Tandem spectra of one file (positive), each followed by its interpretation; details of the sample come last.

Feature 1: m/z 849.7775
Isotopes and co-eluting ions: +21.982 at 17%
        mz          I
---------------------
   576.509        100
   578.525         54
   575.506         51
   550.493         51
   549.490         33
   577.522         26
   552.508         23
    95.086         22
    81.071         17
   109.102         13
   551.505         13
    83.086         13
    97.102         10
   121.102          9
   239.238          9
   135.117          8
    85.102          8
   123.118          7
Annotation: The ion is C53H102NO6+. The selected precursor is its M+1 isotope peak. It comes off at 1045 s. Energy setting: 25.

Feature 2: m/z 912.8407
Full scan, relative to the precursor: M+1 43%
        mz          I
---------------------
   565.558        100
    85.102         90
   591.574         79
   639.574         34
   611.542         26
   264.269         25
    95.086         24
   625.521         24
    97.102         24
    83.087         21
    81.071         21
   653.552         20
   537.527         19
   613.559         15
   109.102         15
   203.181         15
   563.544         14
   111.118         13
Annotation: The ion is C59H110NO5+. Class: Glycerolipids. It comes off at 1044 s. Energy setting: 25.
Peak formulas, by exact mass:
- 81.071 = C6H9+
- 83.087 = C6H11+
- 85.102 = C6H13+
- 95.086 = C7H11+
- 97.102 = C7H13+
- 109.102 = C8H13+
- 111.118 = C8H15+
- 203.181 = C15H23+
- 537.527 = C35H69O3+
- 563.544 = C37H71O3+
- 591.574 = C39H75O3+
- 611.542 = C41H71O3+
- 613.559 = C41H73O3+
- 639.574 = C43H75O3+

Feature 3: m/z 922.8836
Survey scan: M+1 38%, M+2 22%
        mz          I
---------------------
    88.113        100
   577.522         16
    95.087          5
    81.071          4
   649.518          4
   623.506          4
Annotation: Tentative composition C58H116NO6+. It comes off at 1041 s. Energy setting: 25.
Peak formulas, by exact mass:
- 95.087 = C7H11+

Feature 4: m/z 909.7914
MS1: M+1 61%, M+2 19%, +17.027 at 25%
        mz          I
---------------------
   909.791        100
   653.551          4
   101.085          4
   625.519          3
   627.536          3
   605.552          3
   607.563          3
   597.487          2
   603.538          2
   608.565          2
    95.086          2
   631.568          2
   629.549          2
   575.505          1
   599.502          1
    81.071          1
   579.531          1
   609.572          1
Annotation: Ion C57H106NaO6+, likely [M+Na]+ of C57H106O6; structure open. It comes off at 1045 s. Energy setting: 25.

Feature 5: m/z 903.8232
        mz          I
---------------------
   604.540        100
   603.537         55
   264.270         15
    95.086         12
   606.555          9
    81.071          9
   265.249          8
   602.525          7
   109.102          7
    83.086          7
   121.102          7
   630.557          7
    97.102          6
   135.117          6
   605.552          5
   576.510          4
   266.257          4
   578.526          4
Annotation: The ion is C57H108NO6+. The selected precursor is its M+1 isotope peak. It comes off at 1045 s. Energy setting: 25.

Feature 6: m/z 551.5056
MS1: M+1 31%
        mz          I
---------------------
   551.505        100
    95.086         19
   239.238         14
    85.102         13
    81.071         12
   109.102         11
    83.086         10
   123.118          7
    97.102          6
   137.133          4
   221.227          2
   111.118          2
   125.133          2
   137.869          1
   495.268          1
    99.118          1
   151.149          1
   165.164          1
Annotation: The ion is C35H67O4+. Class: Glycerolipids. It comes off at 1050 s. Energy setting: 25.
Peak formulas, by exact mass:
- 81.071 = C6H9+
- 83.086 = C6H11+
- 85.102 = C6H13+
- 95.086 = C7H11+
- 97.102 = C7H13+
- 99.118 = C7H15+
- 109.102 = C8H13+
- 111.118 = C8H15+
- 123.118 = C9H15+
- 125.133 = C9H17+
- 137.133 = C10H17+
- 151.149 = C11H19+
- 551.505 = precursor

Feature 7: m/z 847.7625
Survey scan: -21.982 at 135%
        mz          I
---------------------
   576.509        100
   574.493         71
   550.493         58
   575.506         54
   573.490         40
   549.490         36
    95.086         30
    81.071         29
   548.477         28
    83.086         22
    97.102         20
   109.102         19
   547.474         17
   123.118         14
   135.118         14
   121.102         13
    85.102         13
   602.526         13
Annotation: The ion is C53H100NO6+. The selected precursor is its M+1 isotope peak. It comes off at 1048 s. Energy setting: 25.

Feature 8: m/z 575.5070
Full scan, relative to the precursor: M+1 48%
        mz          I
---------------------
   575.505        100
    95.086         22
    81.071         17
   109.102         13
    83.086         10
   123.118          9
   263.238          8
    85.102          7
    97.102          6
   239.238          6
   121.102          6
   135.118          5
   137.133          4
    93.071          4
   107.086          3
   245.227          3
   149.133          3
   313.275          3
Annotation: Formula candidates: C37H67O4+ (score 0.74, explains 88%). If C37H67O4+: fragment formulas: 313.275 C19H37O3+, 239.238 C16H31O+, 149.133 C11H17+, 137.133 C10H17+, 135.118 C10H15+, 123.118 C9H15+, 109.102 C8H13+, 107.086 C8H11+, 97.102 C7H13+, 95.086 C7H11+, 93.071 C7H9+, 85.102 C6H13+, 83.086 C6H11+, 81.071 C6H9+. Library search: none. It comes off at 1044 s. Energy setting: 25.

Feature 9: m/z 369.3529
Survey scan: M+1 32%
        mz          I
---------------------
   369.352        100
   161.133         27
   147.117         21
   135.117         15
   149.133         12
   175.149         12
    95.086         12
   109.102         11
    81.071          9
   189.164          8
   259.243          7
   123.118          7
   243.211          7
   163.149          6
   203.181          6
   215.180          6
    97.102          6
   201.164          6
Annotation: [M+H-H2O]+ of C27H46O; a weak lead is Cholesterol, CC(C)CCCC(C)C1CCC2C3CC=C4CC(O)CCC4(C)C3CCC12C or something close to it. Class: Steroids and steroid derivatives. It comes off at 1050 s. Energy setting: 25.
Peak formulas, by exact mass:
- 81.071 = C6H9+
- 95.086 = C7H11+
- 97.102 = C7H13+
- 109.102 = C8H13+
- 123.118 = C9H15+
- 135.117 = C10H15+
- 147.117 = C11H15+
- 149.133 = C11H17+
- 161.133 = C12H17+
- 163.149 = C12H19+
- 175.149 = C13H19+
- 189.164 = C14H21+
- 203.181 = C15H23+
- 369.352 = precursor
Ranked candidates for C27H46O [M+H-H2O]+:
- Cholesterol, CC(C)CCCC(C)C1CCC2C3CC=C4CC(O)CCC4(C)C3CCC12C, p=0.43
- something else, p=0.57

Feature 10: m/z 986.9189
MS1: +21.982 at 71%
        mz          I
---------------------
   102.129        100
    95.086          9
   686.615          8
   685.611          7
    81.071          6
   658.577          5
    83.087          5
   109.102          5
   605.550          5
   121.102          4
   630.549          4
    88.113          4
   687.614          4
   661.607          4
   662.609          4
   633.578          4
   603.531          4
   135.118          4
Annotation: The ion is C63H120NO6+. This scan alone may not settle the call. It comes off at 1044 s. Energy setting: 25.
Peak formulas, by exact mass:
- 81.071 = C6H9+
- 83.087 = C6H11+
- 95.086 = C7H11+
- 109.102 = C8H13+
- 630.549 = C40H72NO4+
- 686.615 = C44H80NO4+

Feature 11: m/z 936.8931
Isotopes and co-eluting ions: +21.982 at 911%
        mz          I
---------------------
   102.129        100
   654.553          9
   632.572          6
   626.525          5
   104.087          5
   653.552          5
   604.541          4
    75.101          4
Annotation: Tentative composition C59H116NO6+. The selected precursor is its M+2 isotope peak. It comes off at 1041 s. Energy setting: 25.

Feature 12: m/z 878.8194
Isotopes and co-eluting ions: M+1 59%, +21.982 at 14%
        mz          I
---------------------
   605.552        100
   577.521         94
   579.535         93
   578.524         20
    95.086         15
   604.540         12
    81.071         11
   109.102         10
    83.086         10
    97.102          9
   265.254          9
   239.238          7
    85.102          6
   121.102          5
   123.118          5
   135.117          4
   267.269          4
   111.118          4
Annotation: The ion is C55H108NO6+. It comes off at 1049 s. Energy setting: 25.

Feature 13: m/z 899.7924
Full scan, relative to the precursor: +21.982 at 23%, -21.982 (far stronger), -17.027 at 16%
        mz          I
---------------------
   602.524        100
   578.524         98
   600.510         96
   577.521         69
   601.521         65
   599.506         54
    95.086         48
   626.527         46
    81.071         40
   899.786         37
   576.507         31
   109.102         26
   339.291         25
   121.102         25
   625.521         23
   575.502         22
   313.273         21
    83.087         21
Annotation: The ion is C57H104NO6+. The selected precursor is its M+1 isotope peak. It comes off at 1046 s. Energy setting: 25.

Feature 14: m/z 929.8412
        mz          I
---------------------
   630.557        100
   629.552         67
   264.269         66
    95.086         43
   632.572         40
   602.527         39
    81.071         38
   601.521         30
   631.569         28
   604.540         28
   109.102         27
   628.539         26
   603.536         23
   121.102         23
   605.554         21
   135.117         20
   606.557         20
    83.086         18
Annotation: The ion is C59H110NO6+. The selected precursor is its M+1 isotope peak. It comes off at 1043 s. Energy setting: 25.

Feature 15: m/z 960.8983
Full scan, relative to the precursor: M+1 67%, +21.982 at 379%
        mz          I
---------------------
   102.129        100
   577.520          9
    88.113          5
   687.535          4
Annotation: Tentative composition C61H118NO6+. It comes off at 1048 s. Energy setting: 25.

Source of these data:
Instrument: Thermo Q Exactive Plus Orbitrap
Sample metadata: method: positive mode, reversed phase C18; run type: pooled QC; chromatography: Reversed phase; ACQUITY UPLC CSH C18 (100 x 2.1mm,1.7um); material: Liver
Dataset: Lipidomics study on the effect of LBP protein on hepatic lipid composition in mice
